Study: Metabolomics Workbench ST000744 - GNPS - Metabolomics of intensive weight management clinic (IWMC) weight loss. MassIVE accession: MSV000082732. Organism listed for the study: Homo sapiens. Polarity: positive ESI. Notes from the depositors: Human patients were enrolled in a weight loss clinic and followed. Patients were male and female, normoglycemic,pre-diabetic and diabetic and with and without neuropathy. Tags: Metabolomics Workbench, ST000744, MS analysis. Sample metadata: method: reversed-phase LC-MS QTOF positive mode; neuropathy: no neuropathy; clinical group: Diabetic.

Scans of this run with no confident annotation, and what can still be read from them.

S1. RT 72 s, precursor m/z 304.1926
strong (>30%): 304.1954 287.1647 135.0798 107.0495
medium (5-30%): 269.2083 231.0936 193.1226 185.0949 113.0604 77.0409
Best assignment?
Small ions: 113.0604 C6H9O2+, 107.0495 C7H7O+. No confident formula. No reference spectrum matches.

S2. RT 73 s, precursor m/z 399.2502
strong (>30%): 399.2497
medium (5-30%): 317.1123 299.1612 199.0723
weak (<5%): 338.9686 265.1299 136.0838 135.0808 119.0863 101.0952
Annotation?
Tentatively Tri(butoxyethyl)phosphate, CCCCOCCOP(=O)(OCCOCCCC)OCCOCCCC (C18H39O7P, [M+H]+). Class: Organic phosphoric acids and derivatives.
Fragment ions: 101.0952: C6H13O+; 119.0863: C9H11+; 135.0808: C9H11O+; 199.0723: C6H16O5P+; 299.1612: C12H28O6P+ loss of C6H12O; 399.2497: precursor
Chance of each structure for C18H39O7P [M+H]+: Tri(butoxyethyl)phosphate, CCCCOCCOP(=O)(OCCOCCCC)OCCOCCCC: 68%; tris[1-(2-methylpropoxy)ethyl] phosphate, CC(C)COC(C)OP(=O)(OC(C)OCC(C)C)OC(C)OCC(C)C: 7%; other: 25%

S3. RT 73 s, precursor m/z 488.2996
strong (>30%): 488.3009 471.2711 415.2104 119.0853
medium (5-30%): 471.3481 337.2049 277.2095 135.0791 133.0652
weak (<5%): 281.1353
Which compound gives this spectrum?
Small ions: 119.0853 C9H11+. No confident formula. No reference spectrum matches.

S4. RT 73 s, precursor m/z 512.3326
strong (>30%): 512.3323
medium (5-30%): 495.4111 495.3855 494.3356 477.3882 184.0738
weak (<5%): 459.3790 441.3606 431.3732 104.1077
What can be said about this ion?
Tentative composition C24H51NO8P+. A better scan would help confirm this.

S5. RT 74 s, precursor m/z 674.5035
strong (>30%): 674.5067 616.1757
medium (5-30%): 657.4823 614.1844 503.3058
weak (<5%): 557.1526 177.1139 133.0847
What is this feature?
Tentative composition C33H72NO12+. This spectrum alone may not be enough to confirm it.

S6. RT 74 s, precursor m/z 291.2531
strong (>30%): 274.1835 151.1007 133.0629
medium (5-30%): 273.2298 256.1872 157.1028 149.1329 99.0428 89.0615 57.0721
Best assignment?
Tentative composition C16H35O4+. This spectrum alone may not be enough to confirm it.

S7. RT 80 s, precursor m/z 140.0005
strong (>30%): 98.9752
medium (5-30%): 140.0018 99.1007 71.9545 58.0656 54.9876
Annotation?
Likely inorganic or metal-containing ion.

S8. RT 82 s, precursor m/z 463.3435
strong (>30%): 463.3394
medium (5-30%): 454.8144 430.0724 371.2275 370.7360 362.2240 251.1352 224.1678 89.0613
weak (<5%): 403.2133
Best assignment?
No confident formula. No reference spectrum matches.

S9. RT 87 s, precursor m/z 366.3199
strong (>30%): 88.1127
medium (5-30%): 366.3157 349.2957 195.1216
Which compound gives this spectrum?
Tentative composition C19H44NO5+.
Fragment ions: 349.2957: C19H41O5+ loss of NH3

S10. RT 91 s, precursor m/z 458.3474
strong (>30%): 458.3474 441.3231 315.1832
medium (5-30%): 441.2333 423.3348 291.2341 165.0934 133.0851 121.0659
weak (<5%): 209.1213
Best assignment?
Tentative composition C25H48NO6+. This spectrum alone may not be enough to confirm it.
Fragment ions: 441.3231: C25H45O6+ loss of NH3; 458.3474: precursor
Chance of each structure for C25H44O6 [M+NH4]+: CCCCCCCCCc1ccc(OCCOCCOCCOCCOCCO)cc1: 17%; other: 83%

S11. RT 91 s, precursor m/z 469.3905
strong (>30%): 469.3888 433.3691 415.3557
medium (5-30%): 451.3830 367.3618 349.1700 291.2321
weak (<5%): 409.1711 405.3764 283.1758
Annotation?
Tentative composition C28H53O5+. A better scan would help confirm this.
Fragment ions: 415.3557: C28H47O2+ loss of 3 H2O; 433.3691: C28H49O3+ loss of 2 H2O; 469.3888: precursor

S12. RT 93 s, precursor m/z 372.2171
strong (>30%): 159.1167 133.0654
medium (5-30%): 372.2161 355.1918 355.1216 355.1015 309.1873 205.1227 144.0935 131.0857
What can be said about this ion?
Neutral losses: NH3 to 355.1918. Small ions: 159.1167 C12H15+, 131.0857 C10H11+. No confident formula. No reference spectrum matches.

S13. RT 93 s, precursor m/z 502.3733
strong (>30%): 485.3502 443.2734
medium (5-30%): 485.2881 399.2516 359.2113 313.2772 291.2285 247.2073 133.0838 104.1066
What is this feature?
Tentative composition C27H52NO7+. A better scan would help confirm this.

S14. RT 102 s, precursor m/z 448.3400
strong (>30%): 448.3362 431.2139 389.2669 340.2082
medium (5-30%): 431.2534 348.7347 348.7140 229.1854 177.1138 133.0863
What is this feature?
Neutral losses: C3H9N to 389.2669. Small ions: 133.0863 C6H13O3+. No confident formula. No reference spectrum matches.

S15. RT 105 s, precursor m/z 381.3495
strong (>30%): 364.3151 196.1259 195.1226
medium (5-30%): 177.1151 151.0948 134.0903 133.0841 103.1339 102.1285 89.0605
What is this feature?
Small ions: 102.1285 C6H16N+, 89.0605 C4H9O2+. No confident formula. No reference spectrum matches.

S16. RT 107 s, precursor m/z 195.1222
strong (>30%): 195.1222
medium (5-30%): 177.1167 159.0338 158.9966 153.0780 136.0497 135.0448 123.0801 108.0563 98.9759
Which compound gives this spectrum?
Ion formula C8H19O5+; adduct and structure open. May be an in-source fragment.

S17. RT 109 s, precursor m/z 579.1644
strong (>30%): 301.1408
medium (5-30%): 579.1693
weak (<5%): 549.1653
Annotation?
Ranked ion formulas (unconfirmed): C26H31N2O11S+, score 0.17. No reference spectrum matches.

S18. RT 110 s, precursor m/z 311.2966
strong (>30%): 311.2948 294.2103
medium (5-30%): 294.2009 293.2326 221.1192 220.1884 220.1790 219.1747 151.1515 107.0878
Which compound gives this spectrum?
No confident formula. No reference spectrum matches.

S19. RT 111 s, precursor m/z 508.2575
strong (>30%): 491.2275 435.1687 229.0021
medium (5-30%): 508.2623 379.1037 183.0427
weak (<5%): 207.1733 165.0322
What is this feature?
Tentative composition C23H44NO7P2+.
Fragment ions: 207.1733: C14H23O+; 229.0021: C5H11O6P2+; 435.1687: C19H33O7P2+ loss of C4H11N; 508.2623: precursor

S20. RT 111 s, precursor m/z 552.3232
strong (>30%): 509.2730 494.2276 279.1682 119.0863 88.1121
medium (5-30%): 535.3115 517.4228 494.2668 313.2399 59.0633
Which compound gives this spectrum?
Small ions: 119.0863 C9H11+, 88.1121 C5H14N+. No confident formula. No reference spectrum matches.

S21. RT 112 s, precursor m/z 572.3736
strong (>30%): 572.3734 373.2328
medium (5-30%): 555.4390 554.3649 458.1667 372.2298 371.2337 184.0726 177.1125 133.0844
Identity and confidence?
Tentative composition C30H55NO7P+. A better scan would help confirm this.

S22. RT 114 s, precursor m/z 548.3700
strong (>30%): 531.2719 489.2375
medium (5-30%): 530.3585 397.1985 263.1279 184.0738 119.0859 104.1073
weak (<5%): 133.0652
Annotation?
Ion formula C28H55NO7P+; adduct and structure open.

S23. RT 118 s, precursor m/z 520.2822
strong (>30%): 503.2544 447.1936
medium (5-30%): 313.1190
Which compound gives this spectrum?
Neutral losses: NH3 to 503.2544. Ranked ion formulas (unconfirmed): C25H43N3NaO5S+, score 0.11. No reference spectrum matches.

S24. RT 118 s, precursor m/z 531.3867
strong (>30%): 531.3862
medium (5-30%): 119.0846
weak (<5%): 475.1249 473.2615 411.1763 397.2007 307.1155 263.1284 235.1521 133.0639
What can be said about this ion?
Likely formula C27H56O8 ([M+Na]+, ion C27H56NaO8+). Class: Organooxygen compounds. Another ion of the same compound would help confirm this.
Fragment ions: 119.0846: C9H11+; 133.0639: C9H9O+; 531.3862: precursor

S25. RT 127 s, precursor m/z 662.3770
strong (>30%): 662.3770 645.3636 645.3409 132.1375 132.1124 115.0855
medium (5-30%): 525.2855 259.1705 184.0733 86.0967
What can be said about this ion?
Small ions: 132.1375 C7H18NO+, 132.1124 C5H14N3O+, 86.0967 C5H12N+. No confident formula. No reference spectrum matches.

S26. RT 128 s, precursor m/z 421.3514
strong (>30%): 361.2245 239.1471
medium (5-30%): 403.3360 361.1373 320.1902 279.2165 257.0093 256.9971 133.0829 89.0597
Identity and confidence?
Tentative composition C23H49O6+. A better scan would help confirm this.

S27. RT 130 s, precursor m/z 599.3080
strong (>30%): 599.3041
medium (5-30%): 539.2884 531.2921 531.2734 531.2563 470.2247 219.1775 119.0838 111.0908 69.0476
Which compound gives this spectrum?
Neutral losses: C2H4O2 to 539.2884. No confident formula. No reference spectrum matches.

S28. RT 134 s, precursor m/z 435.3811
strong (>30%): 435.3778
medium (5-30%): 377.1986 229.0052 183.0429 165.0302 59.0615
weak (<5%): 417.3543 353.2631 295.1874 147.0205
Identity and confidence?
Tentative composition C23H51N2O5+. Another ion of the same compound would help confirm this.

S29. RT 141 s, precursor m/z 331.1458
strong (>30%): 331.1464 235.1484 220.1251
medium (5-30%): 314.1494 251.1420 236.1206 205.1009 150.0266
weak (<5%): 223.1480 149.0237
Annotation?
Ranked ion formulas (unconfirmed): C18H20FN2O3+, score 0.46; C19H24O3P+, score 0.45; C18H23N2O2S+, score 0.09. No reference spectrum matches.

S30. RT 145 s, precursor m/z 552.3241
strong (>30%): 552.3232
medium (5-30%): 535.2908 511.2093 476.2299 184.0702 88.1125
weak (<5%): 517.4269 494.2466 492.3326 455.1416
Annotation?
Small ions: 88.1125 C5H14N+. No confident formula. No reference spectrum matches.

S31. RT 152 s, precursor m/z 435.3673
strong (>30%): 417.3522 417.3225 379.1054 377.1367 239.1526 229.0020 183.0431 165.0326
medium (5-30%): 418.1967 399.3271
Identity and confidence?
Tentative composition C24H51O6+. A better scan would help confirm this.

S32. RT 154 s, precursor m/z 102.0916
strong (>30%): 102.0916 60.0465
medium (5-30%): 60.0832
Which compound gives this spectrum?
Tentative composition C5H12NO+.

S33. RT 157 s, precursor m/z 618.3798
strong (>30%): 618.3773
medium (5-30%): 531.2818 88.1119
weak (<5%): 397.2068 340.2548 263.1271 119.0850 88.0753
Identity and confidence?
Small ions: 119.0850 C9H11+, 88.1119 C5H14N+, 88.0753 C4H10NO+. No confident formula. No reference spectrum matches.

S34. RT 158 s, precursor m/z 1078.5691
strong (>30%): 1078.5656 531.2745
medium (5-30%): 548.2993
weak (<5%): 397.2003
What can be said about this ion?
Tentative composition C66H80NO12+. Another ion of the same compound would help confirm this. Some main peaks are unassigned, so the spectrum may be mixed.
